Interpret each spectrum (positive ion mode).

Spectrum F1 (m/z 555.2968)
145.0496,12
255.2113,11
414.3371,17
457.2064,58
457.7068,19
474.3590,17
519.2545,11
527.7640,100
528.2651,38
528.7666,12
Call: Small ions: 145.0496 C6H9O4+. Observed at 4.3 min.

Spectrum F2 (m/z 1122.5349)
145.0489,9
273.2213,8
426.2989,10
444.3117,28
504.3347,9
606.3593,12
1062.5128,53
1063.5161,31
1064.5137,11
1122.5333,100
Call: Best ion formula, uncertain: C52H84NO25+. Estimated probability 0.52. Observed at 4.2 min.
Annotated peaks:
  1122.5333 C52H84NO25+ precursor
  1063.5161 C50H81NO23+•
  1062.5128 C50H80NO23+ (loss of C2H4O2)
  444.3117 C27H42NO4+
  426.2989 C27H40NO3+
  273.2213 C19H29O+
  145.0489 C6H9O4+

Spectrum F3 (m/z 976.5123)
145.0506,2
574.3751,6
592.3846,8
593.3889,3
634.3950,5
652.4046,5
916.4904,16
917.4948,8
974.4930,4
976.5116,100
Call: Neutral losses: C2H4O2 to 916.4904, C12H20O10 to 652.4046. Small ions: 145.0506 C7H5N4+. Observed at 3.9 min.

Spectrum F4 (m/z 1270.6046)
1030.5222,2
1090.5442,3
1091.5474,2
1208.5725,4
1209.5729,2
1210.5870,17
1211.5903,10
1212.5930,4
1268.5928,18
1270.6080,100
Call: C58H96NO29+; most likely C58H95NO29 as [M+H]+. No structure assigned. Likely class: Steroids and steroid derivatives. Estimated probability 0.85. Observed at 4.0 min.
Ranked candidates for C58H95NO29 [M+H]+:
  Esculeoside A, CC(=O)OC1CC(COC2OC(CO)C(O)C(O)C2O)CNC12OC1CC3C4CCC5CC(OC6OC(CO)C(OC7OC(CO)C(O)C(OC8OCC(O)C(O)C8O)C7OC7OC(CO)C(O)C(O)C7O)C(O)C6O)CCC5(C)C4CCC3(C)C1C2C: 0.47
  CC(=O)OC1C(OC2OC(CO)C(O)C(O)C2O)C(C)CNC12OC1CC3C4CCC5CC(OC6OC(CO)C(OC7OC(CO)C(O)C(OC8OCC(O)C(O)C8O)C7OC7OC(CO)C(O)C(O)C7O)C(O)C6O)CCC5(C)C4CCC3(C)C1C2C: 0.09
  CC(=O)OC1CC(COC2OC(CO)C(O)C(O)C2O)CNC12OC1CC3C4CCC5CC(OC6OC(CO)C(OC7OC(CO)C(OC8OCC(O)C(O)C8O)C(O)C7OC7OC(CO)C(O)C(O)C7O)C(O)C6O)CCC5(C)C4CCC3(C)C1C2C: 0.09
  CC(=O)OC1CC(COC2OC(CO)C(O)C(O)C2O)CNC12OC1CC3C4CCC5CC(OC6OC(CO)C(OC7OC(CO)C(O)C(O)C7OC7OC(CO)C(O)C(OC8OCC(O)C(O)C8O)C7O)C(O)C6O)CCC5(C)C4CCC3(C)C1C2C: 0.06
  none of these: 0.29
Annotated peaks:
  1270.6080 C58H96NO29+ precursor
  1211.5903 C56H93NO27+•
  1210.5870 C56H92NO27+ (loss of C2H4O2)
  1209.5729 C56H91NO27+•
  1208.5725 C56H90NO27+ (loss of C2H6O2)
  1091.5474 C49H87O26+
  1090.5442 C52H84NO23+
  1030.5222 C50H80NO21+

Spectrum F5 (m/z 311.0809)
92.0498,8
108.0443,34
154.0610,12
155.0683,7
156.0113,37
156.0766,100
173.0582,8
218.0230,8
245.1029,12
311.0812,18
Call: Likely Sulfadimethoxine, COc1cc(NS(=O)(=O)c2ccc(N)cc2)nc(OC)n1 (C12H14N4O4S, [M+H]+). Likely class: Benzene and substituted derivatives. Estimated probability 0.79. Observed at 4.3 min.
Ranked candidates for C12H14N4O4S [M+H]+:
  Sulfadimethoxine, COc1cc(NS(=O)(=O)c2ccc(N)cc2)nc(OC)n1: 0.79
  sulphamoprine, COc1cc(OC)nc(NS(=O)(=O)c2ccc(N)cc2)n1: 0.09
  Sulfadoxine, COc1ncnc(NS(=O)(=O)c2ccc(N)cc2)c1OC: 0.05
  none of these: 0.07
Annotated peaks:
  311.0812 C12H15N4O4S+ precursor
  245.1029 C12H13N4O2+ (loss of H2O2S)
  218.0230 C6H8N3O4S+ (piece *S(=O)(=O)Nc1cc(OC)nc(OC)n1)
  156.0766 C6H10N3O2+ (piece *Nc1cc(OC)nc(OC)n1)
  156.0113 C6H6NO2S+ (piece *S(=O)(=O)c1ccc(N)cc1)
  154.0610 C6H8N3O2+ (piece *Nc1cc(OC)nc(OC)n1)
  108.0443 C6H6NO+
  92.0498 C6H6N+ (piece *c1ccc(N)cc1)

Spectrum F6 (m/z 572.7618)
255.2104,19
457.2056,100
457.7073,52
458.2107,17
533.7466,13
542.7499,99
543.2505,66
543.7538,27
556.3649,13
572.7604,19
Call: Neutral losses: CH2O to 542.7499. Observed at 4.2 min.

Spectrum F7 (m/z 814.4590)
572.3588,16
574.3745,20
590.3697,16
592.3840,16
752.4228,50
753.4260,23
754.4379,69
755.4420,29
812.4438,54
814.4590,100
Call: Neutral losses: C2H4O2 to 754.4379. Observed at 3.9 min.

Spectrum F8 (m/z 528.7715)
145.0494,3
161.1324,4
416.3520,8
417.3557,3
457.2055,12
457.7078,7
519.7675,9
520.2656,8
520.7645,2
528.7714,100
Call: Small ions: 161.1324 C12H17+, 145.0494 C6H9O4+. Observed at 4.2 min.

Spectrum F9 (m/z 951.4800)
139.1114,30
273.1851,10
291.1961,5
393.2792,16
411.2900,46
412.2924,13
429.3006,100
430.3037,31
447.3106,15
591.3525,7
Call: C45H75O21+; most likely C45H74O21 as [M+H]+. No structure assigned. Likely class: Steroids and steroid derivatives. Estimated probability 0.80. Observed at 4.3 min.
Annotated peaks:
  591.3525 C33H51O9+
  447.3106 C27H43O5+
  429.3006 C27H41O4+
  411.2900 C27H39O3+
  393.2792 C27H37O2+
  291.1961 C18H27O3+
  273.1851 C18H25O2+
  139.1114 C9H15O+

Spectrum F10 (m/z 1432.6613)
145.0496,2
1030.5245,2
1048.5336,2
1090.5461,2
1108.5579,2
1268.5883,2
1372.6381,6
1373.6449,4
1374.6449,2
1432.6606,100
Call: Neutral losses: C2H4O2 to 1372.6381, C12H20O10 to 1108.5579. Small ions: 145.0496 C6H9O4+. Observed at 3.9 min.

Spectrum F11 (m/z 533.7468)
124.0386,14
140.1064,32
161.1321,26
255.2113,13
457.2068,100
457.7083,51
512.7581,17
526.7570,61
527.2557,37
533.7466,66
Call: Small ions: 161.1321 C12H17+. Observed at 4.5 min.

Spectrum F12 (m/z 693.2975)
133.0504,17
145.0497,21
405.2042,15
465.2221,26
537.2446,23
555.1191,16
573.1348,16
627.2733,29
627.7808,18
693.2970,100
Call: Small ions: 145.0497 C6H9O4+. Observed at 4.4 min.

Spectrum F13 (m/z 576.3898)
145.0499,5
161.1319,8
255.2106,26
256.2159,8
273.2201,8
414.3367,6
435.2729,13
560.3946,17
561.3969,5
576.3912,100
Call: C33H54NO7+; most likely C33H53NO7 as [M+H]+. No structure assigned. Estimated probability 0.82. Observed at 4.5 min.
Ranked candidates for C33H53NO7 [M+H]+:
  3beta-{O-glucopyranosyloxy}-22alphaN-spirosol-5-ene, CC1CCC2(NC1)OC1CC3C4CC=C5CC(OC6OC(CO)C(O)C(O)C6O)CCC5(C)C4CCC3(C)C1C2C: 0.23
  none of these: 0.77
Annotated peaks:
  576.3912 C33H54NO7+ precursor
  435.2729 C25H39O6+
  414.3367 C27H44NO2+
  273.2201 C19H29O+
  255.2106 C19H27+
  161.1319 C12H17+
  145.0499 C6H9O4+

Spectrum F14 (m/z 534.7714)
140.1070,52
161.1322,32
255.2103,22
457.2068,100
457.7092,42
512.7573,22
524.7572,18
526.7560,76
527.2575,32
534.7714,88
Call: Small ions: 161.1322 C12H17+, 140.1070 C8H14NO+. Observed at 4.3 min.

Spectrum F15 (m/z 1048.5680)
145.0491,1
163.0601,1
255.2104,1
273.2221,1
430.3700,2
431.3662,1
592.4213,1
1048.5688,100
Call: C51H86NO21+; most likely C51H85NO21 as [M+H]+. No structure assigned. Estimated probability 0.79. Observed at 4.7 min.
Ranked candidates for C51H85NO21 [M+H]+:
  CC1CCC2(OC3CC4C5CCC6CC(OC7OC(CO)C(OC8OC(CO)C(O)C(OC9OCC(O)C(O)C9O)C8OC8OC(CO)C(O)C(O)C8O)C(O)C7O)CCC6(C)C5CCC4(C)C3C2C)N(C)C1 (in silico): 0.13
  none of these: 0.87
Annotated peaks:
  1048.5688 C51H86NO21+ precursor
  592.4213 C34H58NO7+
  431.3662 C32H47+
  273.2221 C19H29O+
  255.2104 C19H27+
  163.0601 C6H11O5+
  145.0491 C6H9O4+

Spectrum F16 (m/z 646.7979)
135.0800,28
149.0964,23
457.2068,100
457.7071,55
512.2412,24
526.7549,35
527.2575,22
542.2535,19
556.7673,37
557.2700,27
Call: Small ions: 149.0964 C10H13O+, 135.0800 C9H11O+. Observed at 3.9 min.

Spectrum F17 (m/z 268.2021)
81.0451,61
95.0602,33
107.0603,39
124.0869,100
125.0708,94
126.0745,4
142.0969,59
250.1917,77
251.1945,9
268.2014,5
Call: Tentatively CCCCCCCC(=O)NC(CO)Cc1cnc[nH]1 (C14H25N3O2, [M+H]+). Estimated probability 0.64. Observed at 3.8 min.
Ranked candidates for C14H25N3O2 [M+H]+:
  CCCCCCCC(=O)NC(CO)Cc1cnc[nH]1: 0.64
  none of these: 0.36
Annotated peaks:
  268.2014 C14H26N3O2+ precursor
  250.1917 C14H24N3O+ (loss of H2O)
  142.0969 C6H12N3O+
  125.0708 C6H9N2O+
  124.0869 C6H10N3+
  107.0603 C6H7N2+
  95.0602 C5H7N2+
  81.0451 C4H5N2+

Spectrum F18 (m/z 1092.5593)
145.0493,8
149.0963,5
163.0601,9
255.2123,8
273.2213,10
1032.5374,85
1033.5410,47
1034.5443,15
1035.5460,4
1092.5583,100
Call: Best ion formula, uncertain: C52H86NO23+. Estimated probability 0.53. Observed at 4.5 min.
Ranked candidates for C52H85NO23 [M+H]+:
  CC(=O)OC1CC(C)CNC12OC1CC3C4CCC5CC(OC6OC(CO)C(OC7OC(CO)C(O)C(OC8OCC(O)C(O)C8O)C7OC7OC(CO)C(O)C(O)C7O)C(O)C6O)CCC5(C)C4CCC3(C)C1C2C: 0.40
  none of these: 0.60
Annotated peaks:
  1092.5583 C52H86NO23+ precursor
  1033.5410 C50H83NO21+•
  1032.5374 C50H82NO21+ (loss of C2H4O2)
  273.2213 C19H29O+
  163.0601 C6H11O5+
  149.0963 C10H13O+
  145.0493 C6H9O4+

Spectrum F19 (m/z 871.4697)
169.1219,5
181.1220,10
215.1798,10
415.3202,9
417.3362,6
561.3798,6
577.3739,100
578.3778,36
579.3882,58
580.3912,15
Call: Best ion formula, uncertain: C44H71O17+. Estimated probability 0.74. Observed at 4.4 min.
Annotated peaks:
  579.3882 C33H55O8+
  577.3739 C33H53O8+
  561.3798 C33H53O7+
  417.3362 C27H45O3+
  415.3202 C27H43O3+
  215.1798 C16H23+
  181.1220 C11H17O2+
  169.1219 C10H17O2+

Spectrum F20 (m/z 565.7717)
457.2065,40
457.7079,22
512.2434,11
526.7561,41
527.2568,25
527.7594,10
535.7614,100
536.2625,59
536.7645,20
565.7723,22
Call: Neutral losses: CH2O to 535.7614. Observed at 4.2 min.

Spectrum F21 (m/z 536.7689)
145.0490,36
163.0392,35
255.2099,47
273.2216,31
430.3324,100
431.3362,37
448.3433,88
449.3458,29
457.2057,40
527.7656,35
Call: No annotation. Observed at 4.1 min.

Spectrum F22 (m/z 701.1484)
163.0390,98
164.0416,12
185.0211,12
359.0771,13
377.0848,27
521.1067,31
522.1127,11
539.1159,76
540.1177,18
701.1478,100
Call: Tentatively 3,4,5-tricaffeoylquinic acid, O=C(C=Cc1ccc(O)c(O)c1)OC1CC(O)(C(=O)O)CC(OC(=O)C=Cc2ccc(O)c(O)c2)C1OC(=O)C=Cc1ccc(O)c(O)c1 (C34H30O15, [M+Na]+). Estimated probability 0.52. Observed at 4.6 min.
Ranked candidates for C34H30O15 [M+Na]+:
  3,4,5-tricaffeoylquinic acid, O=C(C=Cc1ccc(O)c(O)c1)OC1CC(O)(C(=O)O)CC(OC(=O)C=Cc2ccc(O)c(O)c2)C1OC(=O)C=Cc1ccc(O)c(O)c1: 0.52
  1,3,5-Tricaffeoylquinic acid, O=C(C=Cc1ccc(O)c(O)c1)OC1CC(OC(=O)C=Cc2ccc(O)c(O)c2)(C(=O)O)CC(OC(=O)C=Cc2ccc(O)c(O)c2)C1O: 0.11
  O=C(C=Cc1ccc(O)c(O)c1)OC1CC(OC(=O)C=Cc2ccc(O)c(O)c2)(C(=O)O)CC(O)C1OC(=O)C=Cc1ccc(O)c(O)c1: 0.05
  O=C(C=Cc1ccc(O)c(O)c1)OC1CCC(O)(C(=O)O)C(OC(=O)C=Cc2ccc(O)c(O)c2)C1OC(=O)C=Cc1ccc(O)c(O)c1: 0.05
  none of these: 0.27
Annotated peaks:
  701.1478 C34H30NaO15+ precursor
  377.0848 C16H18NaO9+
  359.0771 C18H15O8+
  185.0211 C9H6NaO3+
  163.0390 C9H7O3+

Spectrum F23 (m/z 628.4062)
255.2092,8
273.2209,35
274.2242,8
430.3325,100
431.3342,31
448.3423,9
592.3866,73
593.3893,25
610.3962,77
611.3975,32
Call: Neutral losses: H2O to 610.3962. Observed at 3.8 min.

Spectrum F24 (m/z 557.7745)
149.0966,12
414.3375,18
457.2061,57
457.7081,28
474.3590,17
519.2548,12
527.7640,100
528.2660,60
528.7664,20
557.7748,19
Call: Neutral losses: CH2O to 527.7640. Small ions: 149.0966 C10H13O+. Observed at 4.3 min.

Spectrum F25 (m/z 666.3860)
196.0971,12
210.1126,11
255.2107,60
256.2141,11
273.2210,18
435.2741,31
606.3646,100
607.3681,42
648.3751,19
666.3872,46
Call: Best ion formula, uncertain: C35H56NO11+. Estimated probability 0.59. Observed at 4.2 min.
Ranked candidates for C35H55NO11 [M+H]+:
  CC(=O)OC1CC(C(=O)O)CNC12OC1CC3C4CCC5CC(OC6OC(CO)C(O)C(O)C6O)CCC5(C)C4CCC3(C)C1C2C (in silico): 0.11
  none of these: 0.89
Annotated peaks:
  666.3872 C35H56NO11+ precursor
  648.3751 C35H54NO10+ (loss of H2O)
  606.3646 C33H52NO9+ (loss of C2H4O2)
  435.2741 C25H39O6+
  273.2210 C19H29O+
  255.2107 C19H27+
  210.1126 C11H16NO3+
  196.0971 C10H14NO3+

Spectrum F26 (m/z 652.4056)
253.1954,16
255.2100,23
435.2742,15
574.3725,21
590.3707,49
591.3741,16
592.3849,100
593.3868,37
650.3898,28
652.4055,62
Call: C35H58NO10+; most likely C35H57NO10 as [M+H]+. No structure assigned. This scan alone may not settle the call. Estimated probability 0.80. Observed at 4.2 min.
Ranked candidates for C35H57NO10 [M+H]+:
  CC(=O)OC1CC(CO)CNC12OC1CC3C4CCC5CC(OC6OC(CO)C(O)C(O)C6O)CCC5(C)C4CCC3(C)C1C2C (in silico): 0.15
  none of these: 0.85
Annotated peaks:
  652.4055 C35H58NO10+ precursor
  592.3849 C33H54NO8+ (loss of C2H4O2)
  590.3707 C33H52NO8+ (loss of C2H6O2)
  574.3725 C33H52NO7+ (loss of C2H6O3)
  435.2742 C25H39O6+
  255.2100 C19H27+
  253.1954 C19H25+

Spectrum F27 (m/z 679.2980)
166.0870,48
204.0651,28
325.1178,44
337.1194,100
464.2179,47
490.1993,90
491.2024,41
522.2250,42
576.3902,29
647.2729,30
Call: Tentatively Hv-NCC-1, COC(=O)C1C(=O)c2c([nH]c(Cc3[nH]c(C=O)c(C)c3CCO)c2C)C1c1[nH]c(CC2NC(=O)C(C(O)CO)=C2C)c(C)c1CCC(=O)O (C35H42N4O10, [M+H]+). Estimated probability 0.67. Observed at 4.4 min.
Ranked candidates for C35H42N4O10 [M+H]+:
  Hv-NCC-1, COC(=O)C1C(=O)c2c([nH]c(Cc3[nH]c(C=O)c(C)c3CCO)c2C)C1c1[nH]c(CC2NC(=O)C(C(O)CO)=C2C)c(C)c1CCC(=O)O: 0.67
  none of these: 0.33
Annotated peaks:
  647.2729 C34H39N4O9+ (loss of CH4O)
  490.1993 C32H28NO4+
  464.2179 C26H30N3O5+
  337.1194 C19H17N2O4+
  325.1178 C18H17N2O4+
  204.0651 C11H10NO3+
  166.0870 C9H12NO2+

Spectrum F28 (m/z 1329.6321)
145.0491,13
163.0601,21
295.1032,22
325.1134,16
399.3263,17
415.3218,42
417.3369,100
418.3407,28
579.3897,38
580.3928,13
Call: Best ion formula, uncertain: C61H101O31+. Estimated probability 0.53. Observed at 4.4 min.
Annotated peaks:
  417.3369 C27H45O3+
  415.3218 C27H43O3+
  399.3263 C27H43O2+
  325.1134 C12H21O10+
  295.1032 C11H19O9+
  163.0601 C6H11O5+
  145.0491 C6H9O4+

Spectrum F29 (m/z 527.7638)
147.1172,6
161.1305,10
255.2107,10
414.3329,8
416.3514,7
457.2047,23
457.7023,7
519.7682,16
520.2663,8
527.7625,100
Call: Small ions: 147.1172 C11H15+. Observed at 4.5 min.

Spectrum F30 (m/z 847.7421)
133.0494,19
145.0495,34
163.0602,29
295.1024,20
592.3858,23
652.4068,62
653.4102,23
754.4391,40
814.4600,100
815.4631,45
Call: Small ions: 163.0602 C6H11O5+, 145.0495 C6H9O4+, 133.0494 C5H9O4+. Observed at 4.0 min.

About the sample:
Organism or sample type: Solanum lycopersicum
Acquired on: maXis
Organic: yes
Time: day 4
Material: tomato fruit
Method: C18 reverse phase, positive ESI, maXis Impact
Extract: ethanol-water (19:1)
Treatment: fresh
Strain: cherry tomato
Setting: Grocery Store
Data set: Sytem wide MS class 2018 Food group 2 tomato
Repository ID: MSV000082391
